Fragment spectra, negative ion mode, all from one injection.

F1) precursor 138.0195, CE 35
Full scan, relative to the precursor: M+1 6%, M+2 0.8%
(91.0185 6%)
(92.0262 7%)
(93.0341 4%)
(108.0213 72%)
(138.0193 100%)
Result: C6H4NO3-; most likely C6H5NO3 as [M-H]-. No structure assigned. RT = 5.5 min

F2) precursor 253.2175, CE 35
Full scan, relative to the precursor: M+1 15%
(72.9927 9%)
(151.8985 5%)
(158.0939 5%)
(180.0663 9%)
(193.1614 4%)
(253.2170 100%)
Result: Tentative composition C16H29O2-. RT = 5.5 min

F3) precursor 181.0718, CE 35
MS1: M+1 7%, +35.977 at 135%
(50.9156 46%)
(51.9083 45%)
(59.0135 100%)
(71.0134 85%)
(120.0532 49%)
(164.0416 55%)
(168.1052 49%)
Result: Tentatively Mannitol, OCC(O)C(O)C(O)C(O)CO or a related isomer (C6H14O6, [M-H]-). RT = 5.5 min

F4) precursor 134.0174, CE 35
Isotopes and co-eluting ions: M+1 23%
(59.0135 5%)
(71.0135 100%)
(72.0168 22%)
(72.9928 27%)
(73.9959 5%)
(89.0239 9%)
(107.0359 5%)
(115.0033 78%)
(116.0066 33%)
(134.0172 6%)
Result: Likely Malic acid, O=C(O)CC(O)C(=O)O (C4H6O5, [M-H]-). The selected precursor is its M+1 isotope peak. RT = 5.5 min

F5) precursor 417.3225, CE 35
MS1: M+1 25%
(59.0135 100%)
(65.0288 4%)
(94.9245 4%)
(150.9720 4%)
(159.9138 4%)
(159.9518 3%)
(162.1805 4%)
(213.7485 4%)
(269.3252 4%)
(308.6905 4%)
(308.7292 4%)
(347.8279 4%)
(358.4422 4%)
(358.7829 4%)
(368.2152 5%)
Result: Tentative composition C23H45O6-. RT = 5.5 min.
Peak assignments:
- m/z 59.0135 C2H3O2-

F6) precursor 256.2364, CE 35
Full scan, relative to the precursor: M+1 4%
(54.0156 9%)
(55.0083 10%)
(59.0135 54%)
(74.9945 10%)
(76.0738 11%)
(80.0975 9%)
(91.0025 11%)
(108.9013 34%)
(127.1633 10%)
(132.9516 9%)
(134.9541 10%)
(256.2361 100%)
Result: Composition C16H31O2-; not identified further. The selected precursor is its M+1 isotope peak. RT = 5.5 min

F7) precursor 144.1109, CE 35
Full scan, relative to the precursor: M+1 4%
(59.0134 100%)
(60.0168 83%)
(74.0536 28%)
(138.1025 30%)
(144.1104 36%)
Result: Composition C8H15O2-; not identified further. The selected precursor is its M+1 isotope peak. RT = 5.5 min

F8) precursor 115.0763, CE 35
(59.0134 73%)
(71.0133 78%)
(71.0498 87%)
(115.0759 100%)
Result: C6H11O2-; most likely C6H12O2 as [M-H]-. No structure assigned. Class: Fatty Acyls. The spectrum may be mixed. RT = 5.5 min.
Peak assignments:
- m/z 59.0134 C2H3O2-
- m/z 71.0133 C3H3O2-
- m/z 71.0498 C4H7O-
- m/z 115.0759 C6H11O2- (precursor)
Candidates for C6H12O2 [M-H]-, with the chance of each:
- 4-Methylvaleric acid, CC(C)CCC(=O)O: 31%
- hexanoate, CCCCCC(=O)O: 20%
- 2-ethylbutyric acid, CCC(CC)C(=O)O: 9%
- not listed: 40%

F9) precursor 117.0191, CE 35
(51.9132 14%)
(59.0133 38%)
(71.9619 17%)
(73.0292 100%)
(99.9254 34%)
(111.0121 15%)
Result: Composition C4H5O4-; not identified further. This scan alone may not settle the call. The spectrum may be mixed. RT = 5.5 min.
Peak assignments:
- m/z 59.0133 C2H3O2-
- m/z 73.0292 C3H5O2-

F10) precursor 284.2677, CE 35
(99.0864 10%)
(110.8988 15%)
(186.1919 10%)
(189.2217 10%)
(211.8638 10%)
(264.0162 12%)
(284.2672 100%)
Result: Tentative composition C18H35O2-. The selected precursor is its M+1 isotope peak. RT = 5.5 min

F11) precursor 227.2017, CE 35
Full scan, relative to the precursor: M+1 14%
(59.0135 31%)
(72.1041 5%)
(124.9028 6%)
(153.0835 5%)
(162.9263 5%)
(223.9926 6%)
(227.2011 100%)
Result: C14H27O2-; most likely C14H28O2 as [M-H]-. No structure assigned. RT = 5.6 min.
Peak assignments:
- m/z 59.0135 C2H3O2-
- m/z 227.2011 C14H27O2- (precursor)
Candidates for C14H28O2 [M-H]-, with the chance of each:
- Dodecyl acetate, CCCCCCCCCCCCOC(C)=O: 15%
- dodecan-6-yl acetate, CCCCCCC(CCCCC)OC(C)=O: 4%
- 10-methylundecyl acetate, CC(=O)OCCCCCCCCCC(C)C: 3%
- not listed: 78%

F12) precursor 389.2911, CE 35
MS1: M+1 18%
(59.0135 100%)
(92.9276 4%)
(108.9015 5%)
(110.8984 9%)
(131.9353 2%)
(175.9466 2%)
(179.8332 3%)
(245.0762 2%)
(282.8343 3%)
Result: Composition C21H41O6-; not identified further. This scan alone may not settle the call. RT = 5.6 min.
Peak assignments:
- m/z 59.0135 C2H3O2-

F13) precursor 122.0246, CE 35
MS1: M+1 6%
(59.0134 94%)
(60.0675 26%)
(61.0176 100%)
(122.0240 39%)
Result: Tentative composition C6H4NO2-. RT = 5.6 min

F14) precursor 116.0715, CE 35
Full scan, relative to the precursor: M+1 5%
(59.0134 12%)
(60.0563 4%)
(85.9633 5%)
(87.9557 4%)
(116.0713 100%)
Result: Tentative composition C5H10NO2-. RT = 5.6 min

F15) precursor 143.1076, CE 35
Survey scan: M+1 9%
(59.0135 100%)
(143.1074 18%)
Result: C8H15O2-; most likely C8H16O2 as [M-H]-. No structure assigned. RT = 5.6 min.
Peak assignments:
- m/z 59.0135 C2H3O2-
- m/z 143.1074 C8H15O2- (precursor)
Candidates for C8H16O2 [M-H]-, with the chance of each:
- Hexyl acetate, CCCCCCOC(C)=O: 9%
- octanoate, CCCCCCCC(=O)O: 9%
- not listed: 82%

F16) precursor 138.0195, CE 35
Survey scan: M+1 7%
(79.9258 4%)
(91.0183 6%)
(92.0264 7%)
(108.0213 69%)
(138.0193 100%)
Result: C6H4NO3-; most likely C6H5NO3 as [M-H]-. No structure assigned. RT = 5.6 min

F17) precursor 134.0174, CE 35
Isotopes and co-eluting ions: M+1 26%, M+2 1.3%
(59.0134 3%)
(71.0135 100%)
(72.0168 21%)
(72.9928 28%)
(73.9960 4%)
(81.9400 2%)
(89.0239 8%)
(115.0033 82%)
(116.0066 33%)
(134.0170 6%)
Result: Likely Malic acid, O=C(O)CC(O)C(=O)O (C4H6O5, [M-H]-). The selected precursor is its M+1 isotope peak. RT = 5.6 min

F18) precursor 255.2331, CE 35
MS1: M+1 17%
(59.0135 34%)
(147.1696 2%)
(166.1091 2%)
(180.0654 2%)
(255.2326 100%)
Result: C16H31O2-; most likely C16H32O2 as [M-H]-. No structure assigned. RT = 5.6 min.
Peak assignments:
- m/z 59.0135 C2H3O2-
- m/z 255.2326 C16H31O2- (precursor)
Candidates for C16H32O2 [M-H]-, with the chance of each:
- tetradecan-2-yl acetate, CCCCCCCCCCCCC(C)OC(C)=O: 9%
- tetradecan-6-yl acetate, CCCCCCCCC(CCCCC)OC(C)=O: 7%
- tetradecan-7-yl acetate, CCCCCCCC(CCCCCC)OC(C)=O: 6%
- not listed: 78%

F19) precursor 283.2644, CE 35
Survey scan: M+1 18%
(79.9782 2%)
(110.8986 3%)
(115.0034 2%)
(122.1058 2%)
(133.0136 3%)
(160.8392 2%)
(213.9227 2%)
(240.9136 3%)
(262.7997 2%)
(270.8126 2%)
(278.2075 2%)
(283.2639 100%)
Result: Tentative composition C18H35O2-. RT = 5.6 min

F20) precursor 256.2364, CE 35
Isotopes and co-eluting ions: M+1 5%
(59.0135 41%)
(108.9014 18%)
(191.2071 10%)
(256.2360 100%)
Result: C16H31O2-; most likely C16H32O2 as [M-H]-. No structure assigned. The selected precursor is its M+1 isotope peak. RT = 5.6 min

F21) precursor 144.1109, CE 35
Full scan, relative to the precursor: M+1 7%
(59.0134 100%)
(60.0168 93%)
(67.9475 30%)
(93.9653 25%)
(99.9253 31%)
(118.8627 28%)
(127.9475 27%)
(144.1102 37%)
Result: Composition C8H15O2-; not identified further. The selected precursor is its M+1 isotope peak. RT = 5.6 min

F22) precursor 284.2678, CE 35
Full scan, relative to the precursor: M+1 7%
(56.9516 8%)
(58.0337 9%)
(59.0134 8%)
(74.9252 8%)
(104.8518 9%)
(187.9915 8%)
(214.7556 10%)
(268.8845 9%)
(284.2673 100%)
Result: Tentative composition C18H35O2-. The selected precursor is its M+1 isotope peak. RT = 5.6 min

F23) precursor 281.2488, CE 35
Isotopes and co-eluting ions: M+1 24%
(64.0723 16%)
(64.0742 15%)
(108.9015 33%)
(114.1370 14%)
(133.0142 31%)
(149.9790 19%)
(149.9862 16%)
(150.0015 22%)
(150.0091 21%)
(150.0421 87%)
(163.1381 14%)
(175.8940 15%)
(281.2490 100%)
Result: Composition C18H33O2-; not identified further. Some main peaks are unassigned, so the spectrum may be mixed. RT = 5.6 min

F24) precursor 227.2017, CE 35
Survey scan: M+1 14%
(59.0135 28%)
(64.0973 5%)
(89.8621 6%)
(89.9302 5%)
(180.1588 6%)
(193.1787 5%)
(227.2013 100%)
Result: C14H27O2-; most likely C14H28O2 as [M-H]-. No structure assigned. RT = 5.7 min.
Peak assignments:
- m/z 59.0135 C2H3O2-
- m/z 227.2013 C14H27O2- (precursor)
Candidates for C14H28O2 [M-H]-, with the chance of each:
- Dodecyl acetate, CCCCCCCCCCCCOC(C)=O: 15%
- dodecan-6-yl acetate, CCCCCCC(CCCCC)OC(C)=O: 4%
- 10-methylundecyl acetate, CC(=O)OCCCCCCCCCC(C)C: 3%
- not listed: 78%

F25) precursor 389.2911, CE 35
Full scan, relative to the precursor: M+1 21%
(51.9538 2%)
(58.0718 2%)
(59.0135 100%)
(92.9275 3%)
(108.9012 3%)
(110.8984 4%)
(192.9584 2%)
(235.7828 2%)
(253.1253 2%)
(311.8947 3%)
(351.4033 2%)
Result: Composition C21H41O6-; not identified further. This scan alone may not settle the call. RT = 5.7 min.
Peak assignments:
- m/z 59.0135 C2H3O2-

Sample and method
Sample origin: Vibrio cholerae
MS platform: Thermo Fusion Orbitrap
Method: hilic neg
Strain: N16961 background
Material: bacterial cells
Title: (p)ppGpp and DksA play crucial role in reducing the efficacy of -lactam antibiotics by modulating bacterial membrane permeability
